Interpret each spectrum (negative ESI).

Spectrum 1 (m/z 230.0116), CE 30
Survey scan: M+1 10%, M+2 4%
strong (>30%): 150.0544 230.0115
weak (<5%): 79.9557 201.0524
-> Likely Paracetamol sulfate, CC(=O)Nc1ccc(OS(=O)(=O)O)cc1 or a close isomer (C8H9NO5S, [M-H]-). Class: Organic sulfuric acids and derivatives. (p = 0.81). Retention 1.6 min.
Assigned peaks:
- m/z 150.0544 C8H8NO2-
- m/z 230.0115 precursor
Chance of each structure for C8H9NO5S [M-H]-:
- Paracetamol sulfate, CC(=O)Nc1ccc(OS(=O)(=O)O)cc1 0.44
- not listed 0.56

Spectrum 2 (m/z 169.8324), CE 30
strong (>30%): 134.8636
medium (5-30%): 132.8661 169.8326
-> Likely inorganic or metal-containing ion. A better scan would help confirm this. (p = 0.78). Retention 1.6 min.

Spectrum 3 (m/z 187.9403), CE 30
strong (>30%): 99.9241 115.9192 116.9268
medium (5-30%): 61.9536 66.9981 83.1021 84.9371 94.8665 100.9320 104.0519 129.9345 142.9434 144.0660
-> Likely inorganic or metal-containing ion. (p = 0.80). Retention 1.6 min.

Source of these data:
Acquired on: Thermo Q Exactive Plus Orbitrap
Sample: run type: pooled QC; method: HILIC, negative mode; material: Jejunum
Data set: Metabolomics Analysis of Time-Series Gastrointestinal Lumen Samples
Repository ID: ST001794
